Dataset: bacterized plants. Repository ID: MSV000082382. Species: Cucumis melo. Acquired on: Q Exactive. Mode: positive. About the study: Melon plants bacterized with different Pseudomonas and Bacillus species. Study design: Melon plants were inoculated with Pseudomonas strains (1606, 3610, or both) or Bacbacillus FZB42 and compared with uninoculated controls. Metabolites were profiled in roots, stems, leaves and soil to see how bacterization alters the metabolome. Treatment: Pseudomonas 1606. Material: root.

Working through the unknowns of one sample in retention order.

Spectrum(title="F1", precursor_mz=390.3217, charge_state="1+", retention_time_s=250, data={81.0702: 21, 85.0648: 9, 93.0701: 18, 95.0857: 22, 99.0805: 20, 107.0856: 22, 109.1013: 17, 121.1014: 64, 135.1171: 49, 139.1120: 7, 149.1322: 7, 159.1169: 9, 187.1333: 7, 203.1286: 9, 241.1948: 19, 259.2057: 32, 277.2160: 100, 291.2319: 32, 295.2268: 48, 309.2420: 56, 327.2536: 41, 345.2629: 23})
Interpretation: Precursor loses C2H7N to 345.2629. Candidate ion formulas, none certain: C21H44NO5+ (96% of fragment height). Assuming C21H44NO5+: fragments: 345.2629 C19H37O5+, 327.2536 C19H35O4+, 309.2420 C19H33O3+, 295.2268 C18H31O3+, 291.2319 C19H31O2+, 277.2160 C18H29O2+, 259.2057 C18H27O+, 203.1286 C10H19O4+, 187.1333 C10H19O3+, 159.1169 C12H15+, 149.1322 C11H17+, 139.1120 C9H15O+, 135.1171 C10H15+, 109.1013 C8H13+, 107.0856 C8H11+, 99.0805 C6H11O+, 95.0857 C7H11+, 93.0701 C7H9+, 85.0648 C5H9O+, 81.0702 C6H9+. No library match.

Spectrum(title="F2", precursor_mz=311.1863, charge_state="1+", retention_time_s=272, data={111.0441: (5, "C6H7O2+"), 153.0551: (8, "C8H9O3+"), 181.0500: 4, 191.1066: (5, "C12H15O2+"), 209.1176: (100, "C12H17O3+"), 237.1126: (78, "C13H17O4+ (C4H10O lost)"), 255.1232: (14, "C13H19O5+ (C4H8 lost)"), 293.1758: (5, "C17H25O4+ (H2O lost)"), 311.1871: (6, "C17H27O5+ (precursor)")})
Interpretation: C17H27O5+; most likely C17H26O5 as [M+H]+. No structure assigned. Estimated probability 0.83.

Spectrum(title="F3", precursor_mz=267.1233, charge_state="1+", retention_time_s=276, data={81.0702: (19, "C6H9+"), 83.0494: (15, "C5H7O+"), 83.0858: (7, "C6H11+"), 95.0859: (22, "C7H11+"), 97.1013: (17, "C7H13+"), 101.0602: (5, "C5H9O2+"), 107.0493: (100, "C7H7O+"), 107.0856: (6, "C8H11+"), 109.1012: (8, "C8H13+"), 111.1169: (6, "C8H15+"), 121.1013: 16, 123.1174: (5, "C9H15+"), 133.1009: (5, "C10H13+"), 135.1168: (9, "C10H15+"), 137.1329: (5, "C10H17+"), 147.1175: (7, "C11H15+"), 161.1326: (6, "C12H17+"), 217.1952: 27, 235.2066: 18, 249.1851: 7, 254.3018: 4, 267.1230: (47, "C14H19O5+ (precursor)")})
Interpretation: Tentative composition C14H19O5+. Estimated probability 0.76.

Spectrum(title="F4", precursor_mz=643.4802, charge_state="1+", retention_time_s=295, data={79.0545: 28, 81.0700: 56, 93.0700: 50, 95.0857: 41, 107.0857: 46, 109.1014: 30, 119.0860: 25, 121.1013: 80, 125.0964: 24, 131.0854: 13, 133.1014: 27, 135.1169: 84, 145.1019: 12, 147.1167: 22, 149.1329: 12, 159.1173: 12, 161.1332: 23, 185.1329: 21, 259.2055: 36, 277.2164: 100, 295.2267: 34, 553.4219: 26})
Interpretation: Small ions: 161.1332 C12H17+, 159.1173 C12H15+, 149.1329 C11H17+, 147.1167 C11H15+, 145.1019 C11H13+, 135.1169 C10H15+, 133.1014 C10H13+, 131.0854 C10H11+, 119.0860 C9H11+, 109.1014 C8H13+, 107.0857 C8H11+, 95.0857 C7H11+, 93.0700 C7H9+, 81.0700 C6H9+, 79.0545 C6H7+. Candidate ion formulas, none certain: C36H67O9+ (96% of fragment height). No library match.

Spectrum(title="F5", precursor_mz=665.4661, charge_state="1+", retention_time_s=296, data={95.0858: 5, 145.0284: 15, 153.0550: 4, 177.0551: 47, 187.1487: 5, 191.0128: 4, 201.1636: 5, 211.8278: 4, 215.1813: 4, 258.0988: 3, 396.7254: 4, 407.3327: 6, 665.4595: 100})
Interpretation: Small ions: 95.0858 C7H11+. Candidate ion formulas, none certain: C37H66N2O6P+ (87% of fragment height). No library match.

Spectrum(title="F6", precursor_mz=331.2484, charge_state="1+", retention_time_s=301, data={75.0445: (22, "C3H7O2+"), 81.0701: (18, "C6H9+"), 83.0857: (16, "C6H11+"), 85.1014: (12, "C6H13+"), 95.0857: (55, "C7H11+"), 97.1013: (18, "C7H13+"), 109.1014: (32, "C8H13+"), 111.1172: (7, "C8H15+"), 121.1010: 8, 123.1171: (14, "C9H15+"), 131.0706: (12, "C6H11O3+"), 149.1325: (8, "C11H17+"), 183.1747: (20, "C12H23O+"), 187.0758: 19, 191.0700: 10, 205.0863: 100, 219.1013: 14, 245.2268: 5, 263.2372: 12, 281.2475: 8, 301.1801: 24, 313.1797: 12})
Interpretation: Ion formula C18H35O5+; adduct and structure open. A better scan would help confirm this. Estimated probability 0.96.
Structure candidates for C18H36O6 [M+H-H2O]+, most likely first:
- [3-(2,3-dihydroxypropoxy)-2-hydroxypropyl] dodecanoate, CCCCCCCCCCCC(=O)OCC(O)COCC(O)CO: 0.14
- something else: 0.86

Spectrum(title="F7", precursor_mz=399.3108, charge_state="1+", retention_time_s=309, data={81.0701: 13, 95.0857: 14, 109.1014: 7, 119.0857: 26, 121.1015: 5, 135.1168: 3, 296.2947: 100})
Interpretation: Tentative composition C21H44NaO5+.

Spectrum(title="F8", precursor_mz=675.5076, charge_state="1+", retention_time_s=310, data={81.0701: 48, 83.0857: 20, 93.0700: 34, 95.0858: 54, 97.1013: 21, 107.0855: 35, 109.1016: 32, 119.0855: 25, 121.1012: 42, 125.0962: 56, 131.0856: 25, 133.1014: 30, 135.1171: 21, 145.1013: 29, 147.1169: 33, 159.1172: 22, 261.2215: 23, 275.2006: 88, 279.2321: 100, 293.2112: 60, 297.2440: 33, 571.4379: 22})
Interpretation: Small ions: 159.1172 C12H15+, 147.1169 C11H15+, 145.1013 C11H13+, 135.1171 C10H15+, 133.1014 C10H13+, 131.0856 C10H11+, 119.0855 C9H11+, 109.1016 C8H13+, 107.0855 C8H11+, 97.1013 C7H13+, 95.0858 C7H11+, 93.0700 C7H9+, 83.0857 C6H11+, 81.0701 C6H9+. Candidate ion formulas, none certain: C36H72N2O7P+ (100% of fragment height); C37H71O10+ (100% of fragment height). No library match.

Spectrum(title="F9", precursor_mz=329.2692, charge_state="1+", retention_time_s=310, data={81.0702: (78, "C6H9+"), 83.0858: (14, "C6H11+"), 93.0700: (18, "C7H9+"), 95.0857: (90, "C7H11+"), 97.1014: (11, "C7H13+"), 107.0857: (18, "C8H11+"), 109.1013: (56, "C8H13+"), 113.0600: (13, "C6H9O2+"), 119.0857: (11, "C9H11+"), 121.1014: 26, 123.1169: (30, "C9H15+"), 133.1013: (15, "C10H13+"), 135.1170: (22, "C10H15+"), 137.1327: (14, "C10H17+"), 147.1171: (17, "C11H15+"), 149.1326: (10, "C11H17+"), 161.1328: (18, "C12H17+"), 173.1175: (10, "C9H17O3+"), 243.2109: (18, "C18H27+ (CH10O4 lost)"), 261.2214: (44, "C18H29O+ (CH8O3 lost)"), 279.2321: (100, "C18H31O2+ (CH6O2 lost)"), 297.2429: (12, "C18H33O3+ (CH4O lost)")})
Interpretation: Tentatively the lipid FA 18:1;O2 methyl ester (C19H36O4, [M+H]+). Estimated probability 0.68.

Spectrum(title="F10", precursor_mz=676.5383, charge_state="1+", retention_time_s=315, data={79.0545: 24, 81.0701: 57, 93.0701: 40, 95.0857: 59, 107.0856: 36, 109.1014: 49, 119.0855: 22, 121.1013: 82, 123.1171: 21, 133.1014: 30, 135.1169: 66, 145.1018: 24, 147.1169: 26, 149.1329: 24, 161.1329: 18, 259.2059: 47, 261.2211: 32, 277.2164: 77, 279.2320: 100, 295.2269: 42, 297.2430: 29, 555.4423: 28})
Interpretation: Small ions: 161.1329 C12H17+, 149.1329 C11H17+, 147.1169 C11H15+, 145.1018 C11H13+, 135.1169 C10H15+, 133.1014 C10H13+, 123.1171 C9H15+, 119.0855 C9H11+, 109.1014 C8H13+, 107.0856 C8H11+, 95.0857 C7H11+, 93.0701 C7H9+, 81.0701 C6H9+, 79.0545 C6H7+. Candidate ion formulas, none certain: C37H74NO9+ (96% of fragment height). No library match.

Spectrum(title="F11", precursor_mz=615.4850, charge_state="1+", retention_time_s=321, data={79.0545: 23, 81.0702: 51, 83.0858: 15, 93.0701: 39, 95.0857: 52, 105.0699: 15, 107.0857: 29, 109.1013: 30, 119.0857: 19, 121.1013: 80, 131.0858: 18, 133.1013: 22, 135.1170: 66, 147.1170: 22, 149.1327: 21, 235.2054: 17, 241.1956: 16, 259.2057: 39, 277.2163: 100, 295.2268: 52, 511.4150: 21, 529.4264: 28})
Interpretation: Candidate ion formulas, none certain: C35H67O8+ (100% of fragment height). If right, neutral C35H66O8, [M+H]+. Assuming C35H67O8+: main product ions: 529.4264 C34H57O4+, 511.4150 C34H55O3+, 295.2268 C18H31O3+, 277.2163 C18H29O2+, 259.2057 C18H27O+, 241.1956 C18H25+, 235.2054 C16H27O+, 149.1327 C11H17+, 147.1170 C11H15+, 135.1170 C10H15+, 133.1013 C10H13+, 131.0858 C10H11+, 119.0857 C9H11+, 109.1013 C8H13+, 107.0857 C8H11+, 105.0699 C8H9+, 95.0857 C7H11+, 93.0701 C7H9+, 83.0858 C6H11+, 81.0702 C6H9+, 79.0545 C6H7+. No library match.

Spectrum(title="F12", precursor_mz=481.3302, charge_state="1+", retention_time_s=327, data={81.0703: (12, "C6H9+"), 91.0546: (9, "C7H7+"), 93.0701: (23, "C7H9+"), 95.0858: (12, "C7H11+"), 105.0700: (21, "C8H9+"), 107.0859: (10, "C8H11+"), 117.0701: (7, "C9H9+"), 119.0856: (14, "C9H11+"), 131.0856: (13, "C10H11+"), 133.1016: (10, "C10H13+"), 143.0858: (16, "C11H11+"), 145.1017: (10, "C11H13+"), 149.0964: (42, "C10H13O+"), 159.1172: (11, "C12H15+"), 169.1022: (9, "C13H13+"), 181.1018: (9, "C14H13+"), 183.1177: (8, "C14H15+"), 187.1120: (100, "C13H15O+"), 195.1177: (8, "C15H15+"), 211.1492: (8, "C16H19+"), 315.1962: (20, "C20H27O3+"), 481.3287: (99, "C29H46NaO4+ (precursor)")})
Interpretation: Tentative composition C29H46NaO4+. Another ion of the same compound would help confirm this. Estimated probability 0.78.

Spectrum(title="F13", precursor_mz=191.1796, charge_state="1+", retention_time_s=340, data={81.0701: (10, "C6H9+"), 95.0856: (14, "C7H11+ (C7H12 lost)"), 107.0857: (18, "C8H11+ (C6H12 lost)"), 109.1017: (11, "C8H13+ (C6H10 lost)"), 121.1011: 56, 125.9901: 10, 132.1063: 9, 135.1058: 10, 135.1166: (25, "C10H15+ (C4H8 lost)"), 148.1122: 100, 191.1796: (68, "C14H23+ (precursor)")})
Interpretation: Ion formula C14H23+; adduct and structure open. Estimated probability 1.00.

Spectrum(title="F14", precursor_mz=577.4862, charge_state="1+", retention_time_s=348, data={79.0544: (14, "C6H7+"), 81.0702: (92, "C6H9+"), 83.0858: (22, "C6H11+"), 93.0700: (36, "C7H9+"), 95.0856: (100, "C7H11+"), 97.1011: (23, "C7H13+"), 105.0701: (23, "C8H9+"), 107.0858: (33, "C8H11+"), 109.1014: (50, "C8H13+"), 119.0856: (13, "C9H11+"), 121.1011: 55, 131.0858: (23, "C10H11+"), 133.1012: (25, "C10H13+"), 135.1168: (30, "C10H15+"), 137.1329: (14, "C10H17+"), 145.1021: (20, "C11H13+"), 147.1171: (27, "C11H15+"), 149.1330: (25, "C11H17+"), 161.1330: (24, "C12H17+"), 261.2224: (49, "C18H29O+"), 279.2320: (39, "C18H31O2+"), 541.4603: (22, "C36H61O3+ (2 H2O lost)")})
Interpretation: Tentative composition C36H65O5+. Estimated probability 0.90.

Spectrum(title="F15", precursor_mz=782.4962, charge_state="1+", retention_time_s=359, data={86.0966: (28, "C5H12N+"), 93.0702: (6, "C7H9+"), 117.0548: (20, "C5H9O3+"), 119.0858: (6, "C9H11+"), 123.9015: 5, 167.1059: (5, "C10H15O2+"), 176.8225: 5, 184.0735: (100, "C5H15NO4P+"), 185.1175: (5, "C10H17O3+"), 228.2040: 5, 239.9792: 5, 475.3913: 7, 728.1739: 6})
Interpretation: Tentative composition C42H73NO10P+. Estimated probability 0.73.

Spectrum(title="F16", precursor_mz=612.5211, charge_state="1+", retention_time_s=383, data={81.0701: (49, "C6H9+"), 95.0856: (84, "C7H11+"), 97.1011: (12, "C7H13+"), 105.0697: (12, "C8H9+"), 107.0854: (16, "C8H11+"), 109.1012: (44, "C8H13+"), 119.0858: (12, "C9H11+"), 121.1013: 29, 123.1168: (26, "C9H15+"), 135.1171: (26, "C10H15+"), 147.1172: (12, "C11H15+"), 149.1326: (10, "C11H17+"), 161.1322: (12, "C12H17+"), 175.1479: (13, "C13H19+"), 261.2210: (32, "C18H29O+"), 263.2375: (10, "C18H31O+"), 279.2315: (100, "C18H31O2+"), 281.2470: (16, "C18H33O2+"), 297.2424: (27, "C18H33O3+"), 541.4599: (44, "C36H61O3+ (H9NO3 lost)"), 559.4718: (42, "C36H63O4+ (2 H2O + NH3 lost)"), 577.4843: (27, "C36H65O5+ (H2O + NH3 lost)")})
Interpretation: C36H70NO6+; most likely C36H66O6 as [M+NH4]+. No structure assigned. Estimated probability 0.77.

Spectrum(title="F17", precursor_mz=802.5369, charge_state="1+", retention_time_s=462, data={79.0544: (6, "C6H7+"), 80.8930: 5, 86.0966: (72, "C5H12N+"), 90.9766: 5, 95.0854: (11, "C7H11+"), 146.9819: (100, "C2H5NaO4P+"), 184.0734: 25, 226.9518: 21, 310.9478: 6, 404.2940: 6, 513.3683: 5, 574.3084: 5, 597.4873: 7, 619.4717: 75, 627.4742: 6, 743.4624: (28, "C41H69NaO8P+ (C3H9N lost)"), 802.5324: (12, "C44H78NNaO8P+ (precursor)")})
Interpretation: C44H78NNaO8P+; most likely C44H78NO8P as [M+Na]+. No structure assigned. Estimated probability 0.90.
